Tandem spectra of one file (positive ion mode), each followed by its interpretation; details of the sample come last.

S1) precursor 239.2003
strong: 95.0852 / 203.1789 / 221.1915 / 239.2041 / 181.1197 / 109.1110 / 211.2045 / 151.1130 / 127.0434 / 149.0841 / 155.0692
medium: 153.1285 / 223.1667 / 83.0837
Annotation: Composition C15H27O2+; not identified further. Some main peaks are unassigned, so the spectrum may be mixed. Retention time: 313 s.

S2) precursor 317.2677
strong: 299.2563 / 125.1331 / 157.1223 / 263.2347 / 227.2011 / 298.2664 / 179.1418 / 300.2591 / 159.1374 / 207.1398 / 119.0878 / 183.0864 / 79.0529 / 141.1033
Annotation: Ion formula probably C18H37O4+. Some main peaks are unassigned, so the spectrum may be mixed. Retention time: 320 s.

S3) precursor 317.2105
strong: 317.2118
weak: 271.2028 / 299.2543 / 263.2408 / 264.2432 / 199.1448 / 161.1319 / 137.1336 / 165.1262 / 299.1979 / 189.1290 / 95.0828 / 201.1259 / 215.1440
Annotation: Likely formula C20H28O3 ([M+H]+, ion C20H29O3+). Retention time: 349 s.

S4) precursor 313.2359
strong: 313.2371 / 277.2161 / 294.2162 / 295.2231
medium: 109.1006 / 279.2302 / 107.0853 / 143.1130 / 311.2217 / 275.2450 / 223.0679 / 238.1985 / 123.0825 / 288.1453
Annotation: Ion formula probably C18H33O4+. Some main peaks are unassigned, so the spectrum may be mixed. Retention time: 349 s.

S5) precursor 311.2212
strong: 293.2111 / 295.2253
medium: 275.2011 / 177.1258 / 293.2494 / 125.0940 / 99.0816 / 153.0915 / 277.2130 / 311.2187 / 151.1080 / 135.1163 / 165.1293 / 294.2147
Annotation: Ion formula probably C18H31O4+. Retention time: 356 s.

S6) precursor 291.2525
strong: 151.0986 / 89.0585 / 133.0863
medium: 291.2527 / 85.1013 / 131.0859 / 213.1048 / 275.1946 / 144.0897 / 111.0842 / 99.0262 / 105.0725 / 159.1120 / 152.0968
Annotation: Likely formula C16H34O4 ([M+H]+, ion C16H35O4+). Some main peaks are unassigned, so the spectrum may be mixed. Retention time: 373 s.

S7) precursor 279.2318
strong: 279.2326 [C18H31O2+ (precursor)] / 95.0842
medium: 137.1320 [C10H17+] / 123.1175 [C9H15+] / 109.1017 [C8H13+] / 209.1540 [C13H21O2+] / 81.0694 [C6H9+] / 195.1379 [C12H19O2+] / 151.1459 / 107.0852 [C8H11+]
weak: 159.1136 / 223.1694 [C14H23O2+] / 135.1171 [C10H15+] / 187.1483
Annotation: Composition C18H31O2+; not identified further. Likely class: Fatty Acyls. Retention time: 374 s.

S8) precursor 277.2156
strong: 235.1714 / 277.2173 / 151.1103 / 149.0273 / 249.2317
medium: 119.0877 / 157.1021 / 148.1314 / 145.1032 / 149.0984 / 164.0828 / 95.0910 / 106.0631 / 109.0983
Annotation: Ion formula probably C18H29O2+. Retention time: 384 s.

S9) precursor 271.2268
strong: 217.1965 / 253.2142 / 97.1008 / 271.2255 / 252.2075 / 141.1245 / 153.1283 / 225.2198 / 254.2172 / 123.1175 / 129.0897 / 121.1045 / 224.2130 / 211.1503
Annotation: Ion formula probably C16H31O3+. Some main peaks are unassigned, so the spectrum may be mixed. Retention time: 386 s.

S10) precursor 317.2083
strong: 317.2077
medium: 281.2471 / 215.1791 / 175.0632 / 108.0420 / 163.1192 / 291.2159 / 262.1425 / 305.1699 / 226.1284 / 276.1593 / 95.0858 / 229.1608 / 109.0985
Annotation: Ion formula probably C18H30NaO3+. Another ion of the same compound would help confirm this. Retention time: 388 s.

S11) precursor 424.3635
strong: 407.3367 [C22H47O6+]
medium: 409.3423 / 408.3431 / 133.0854 / 239.1491 [C10H23O6+] / 177.1117 / 424.3668 [C22H50NO6+ (precursor)]
weak: 89.0588 / 407.2919 / 283.1710 / 415.2546 / 191.1017 / 184.2234 / 189.1343
Annotation: Likely Laureth-5, CCCCCCCCCCCCOCCOCCOCCOCCOCCO or a close isomer (C22H46O6, [M+NH4]+). Retention time: 421 s.
Structure candidates for C22H46O6 [M+NH4]+, most likely first: Laureth-5, CCCCCCCCCCCCOCCOCCOCCOCCOCCO (0.83); not listed (0.17)

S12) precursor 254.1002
strong: 172.0960 [C8H14NO3+] / 254.1000 [C10H17NNaO5+ (precursor)]
medium: 87.0432 [C4H7O2+] / 173.1007
weak: 235.1767 / 195.0886 / 139.9815 / 186.1105 / 151.1105 [C8H16NaO+] / 174.1071 / 155.1028 / 112.0755 [C6H10NO+] / 194.0726 / 220.1299
Annotation: Tentatively 2-[acetyl(2-acetyloxyethyl)amino]ethyl acetate, CC(=O)OCCN(CCOC(C)=O)C(C)=O (C10H17NO5, [M+Na]+). Likely class: Carboxylic acids and derivatives. A better scan would help confirm this. Retention time: 518 s.
Structure candidates for C10H17NO5 [M+Na]+, most likely first: 2-[acetyl(2-acetyloxyethyl)amino]ethyl acetate, CC(=O)OCCN(CCOC(C)=O)C(C)=O (0.52); not listed (0.48)

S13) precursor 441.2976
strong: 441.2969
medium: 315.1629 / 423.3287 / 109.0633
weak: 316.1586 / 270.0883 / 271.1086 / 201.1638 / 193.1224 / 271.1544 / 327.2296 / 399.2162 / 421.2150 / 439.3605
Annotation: Ion formula probably C26H42NaO4+. Another ion of the same compound would help confirm this. Retention time: 547 s.

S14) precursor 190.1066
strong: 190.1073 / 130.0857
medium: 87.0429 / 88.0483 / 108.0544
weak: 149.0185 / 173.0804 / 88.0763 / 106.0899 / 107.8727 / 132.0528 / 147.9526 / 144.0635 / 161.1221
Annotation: Ion formula probably C8H16NO4+. Retention time: 550 s.

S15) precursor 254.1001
strong: 254.0999 [C10H17NNaO5+ (precursor)] / 172.0972 [C8H14NO3+]
medium: 173.0998 / 194.0789 [C8H13NNaO3+] / 87.0442 [C4H7O2+]
weak: 186.1179
Annotation: Likely formula C10H17NO5 ([M+Na]+, ion C10H17NNaO5+). Likely class: Carboxylic acids and derivatives. A better scan would help confirm this. Retention time: 553 s.
Structure candidates for C10H17NO5 [M+Na]+, most likely first: 2-[acetyl(2-acetyloxyethyl)amino]ethyl acetate, CC(=O)OCCN(CCOC(C)=O)C(C)=O (0.34); (2-acetamido-3-acetyloxybutyl) acetate, CC(=O)NC(COC(C)=O)C(C)OC(C)=O (0.03); not listed (0.63)

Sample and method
Source given for the study: environmental samples
Mass spectrometer: maXis
Material: house surface swab
Setting: houses along an urbanization gradient, Amazon
Dataset: Amazon urbanization - housing analysis
Repository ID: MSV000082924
